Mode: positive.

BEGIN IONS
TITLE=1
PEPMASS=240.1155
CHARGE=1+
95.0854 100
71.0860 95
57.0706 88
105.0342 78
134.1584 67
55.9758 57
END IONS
Best ion formula, uncertain: C13H19ClNO+. Eluted at 5.2 min.
Peak formulas, by exact mass: 57.0706 = C4H9+; 71.0860 = C5H11+; 95.0854 = C7H11+; 105.0342 = C7H5O+

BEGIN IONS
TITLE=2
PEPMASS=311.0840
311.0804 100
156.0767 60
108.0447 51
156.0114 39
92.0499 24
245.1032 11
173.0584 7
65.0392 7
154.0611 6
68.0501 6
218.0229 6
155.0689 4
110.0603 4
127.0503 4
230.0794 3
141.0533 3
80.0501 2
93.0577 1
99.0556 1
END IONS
[M+H]+ of C12H14N4O4S; probably Sulfadimethoxine, COc1cc(NS(=O)(=O)c2ccc(N)cc2)nc(OC)n1 or a near isomer. Eluted at 3.9 min.
Peak formulas, by exact mass: 65.0392 = C5H5+; 68.0501 = C4H6N+; 92.0499 = C6H6N+; 108.0447 = C6H6NO+; 110.0603 = C6H8NO+; 127.0503 = C5H7N2O2+; 154.0611 = C6H8N3O2+; 156.0114 = C6H6NO2S+; 156.0767 = C6H10N3O2+; 173.0584 = C9H7N3O+•; 218.0229 = C6H8N3O4S+ (C6H7N lost); 245.1032 = C12H13N4O2+ (H2O2S lost); 311.0804 = C12H15N4O4S+ (precursor)
Structure candidates for C12H14N4O4S [M+H]+, most likely first: Sulfadimethoxine, COc1cc(NS(=O)(=O)c2ccc(N)cc2)nc(OC)n1: 37%; Sulfadoxine, COc1ncnc(NS(=O)(=O)c2ccc(N)cc2)c1OC: 11%; sulphamoprine, COc1cc(OC)nc(NS(=O)(=O)c2ccc(N)cc2)n1: 4%; something else: 48%

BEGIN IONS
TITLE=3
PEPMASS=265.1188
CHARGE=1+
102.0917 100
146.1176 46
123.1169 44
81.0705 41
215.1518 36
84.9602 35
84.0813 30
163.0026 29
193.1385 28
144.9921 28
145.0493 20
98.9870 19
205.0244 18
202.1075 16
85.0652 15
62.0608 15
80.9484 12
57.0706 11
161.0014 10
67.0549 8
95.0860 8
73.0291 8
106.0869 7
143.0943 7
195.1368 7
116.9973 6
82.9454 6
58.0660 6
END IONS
C13H16N2O4, seen as [M+H]+; assigned to Phenylacetylglutamine, NC(=O)CCC(NC(=O)Cc1ccccc1)C(=O)O. Class: Carboxylic acids and derivatives. A better scan would help confirm this. Eluted at 0.3 min.
Peak formulas, by exact mass: 57.0706 = C4H9+; 58.0660 = C3H8N+; 62.0608 = C2H8NO+; 67.0549 = C5H7+; 73.0291 = C3H5O2+; 81.0705 = C6H9+; 84.0813 = C5H10N+; 85.0652 = C5H9O+; 95.0860 = C7H11+; 102.0917 = C5H12NO+; 106.0869 = C4H12NO2+; 123.1169 = C9H15+; 145.0493 = C6H9O4+
Structure candidates for C13H16N2O4 [M+H]+, most likely first: Phenylacetylglutamine, NC(=O)CCC(NC(=O)Cc1ccccc1)C(=O)O: 93%; something else: 7%

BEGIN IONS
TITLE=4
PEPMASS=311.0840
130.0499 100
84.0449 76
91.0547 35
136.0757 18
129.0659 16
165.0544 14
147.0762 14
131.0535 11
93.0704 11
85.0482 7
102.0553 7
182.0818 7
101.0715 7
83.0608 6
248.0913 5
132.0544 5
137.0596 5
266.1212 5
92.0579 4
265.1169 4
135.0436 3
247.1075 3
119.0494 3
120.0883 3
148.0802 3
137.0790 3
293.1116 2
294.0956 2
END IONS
Low-mass fragments fit 147.0762 C5H11N2O3+, 130.0499 C5H8NO3+, 129.0659 C5H9N2O2+, 102.0553 C4H8NO2+, 93.0704 C7H9+, 91.0547 C7H7+, 84.0449 C4H6NO+, 83.0608 C4H7N2+. Commonly read as 91.0547 (benzyl or tropylium), 84.0449 (glutamate or glutamine fragment), though other structures fit. No confident formula. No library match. Eluted at 1.9 min.

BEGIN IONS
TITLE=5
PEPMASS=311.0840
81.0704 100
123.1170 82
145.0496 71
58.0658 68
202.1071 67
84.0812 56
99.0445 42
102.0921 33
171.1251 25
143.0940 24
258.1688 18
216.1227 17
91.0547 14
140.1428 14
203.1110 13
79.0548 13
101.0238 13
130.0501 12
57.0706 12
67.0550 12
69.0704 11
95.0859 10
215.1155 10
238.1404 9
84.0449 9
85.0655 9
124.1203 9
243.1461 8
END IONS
Low-mass fragments fit 145.0496 C6H9O4+, 130.0501 C5H8NO3+, 101.0238 C4H5O3+, 99.0445 C5H7O2+, 95.0859 C7H11+, 91.0547 C7H7+, 84.0812 C5H10N+, 84.0449 C4H6NO+, 79.0548 C6H7+, 69.0704 C5H9+. Commonly read as 84.0812 (lysine or pipecolate immonium), though other structures fit. No confident formula. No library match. Eluted at 3.5 min.

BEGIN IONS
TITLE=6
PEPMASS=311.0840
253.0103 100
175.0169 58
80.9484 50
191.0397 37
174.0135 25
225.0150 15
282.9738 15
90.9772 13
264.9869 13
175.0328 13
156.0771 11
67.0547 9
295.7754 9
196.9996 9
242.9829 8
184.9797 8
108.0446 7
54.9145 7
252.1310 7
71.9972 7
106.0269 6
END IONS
Low-mass fragments fit 108.0446 C6H6NO+, 67.0547 C5H7+. No confident formula. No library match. Eluted at 0.3 min.

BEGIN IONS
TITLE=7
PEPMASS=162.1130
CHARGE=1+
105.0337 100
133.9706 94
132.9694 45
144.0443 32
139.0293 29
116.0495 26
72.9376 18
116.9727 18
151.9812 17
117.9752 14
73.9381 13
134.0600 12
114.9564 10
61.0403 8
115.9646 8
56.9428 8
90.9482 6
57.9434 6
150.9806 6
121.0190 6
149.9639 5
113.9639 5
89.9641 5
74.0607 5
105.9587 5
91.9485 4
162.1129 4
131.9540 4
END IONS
Ion formula C7H16NO3+; adduct and structure open. A better scan would help confirm this. Eluted at 0.2 min.

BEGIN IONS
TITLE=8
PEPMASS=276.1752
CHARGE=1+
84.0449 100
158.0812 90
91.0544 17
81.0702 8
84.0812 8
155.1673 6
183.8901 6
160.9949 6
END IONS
Low-mass fragments fit 91.0544 C7H7+, 84.0812 C5H10N+, 84.0449 C4H6NO+, 81.0702 C6H9+. Commonly read as 91.0544 (benzyl or tropylium), 84.0449 (glutamate or glutamine fragment), though other structures fit. No confident formula. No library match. Eluted at 3.4 min.

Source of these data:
Acquired on: Q Exactive Plus
Study design: Phenylacetylglutamine standard was spotted on a metal surface and recovered with wooden cotton swabs. The design varies wipe duration, number of swabs, and swab rinsing to test recovery for sampling methods.
Material: phenylacetylglutamine
Run type: standard
Standard state: dried
Study: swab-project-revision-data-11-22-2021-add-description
Tags: mass spectrometry, Phenylacetylglutamine
MassIVE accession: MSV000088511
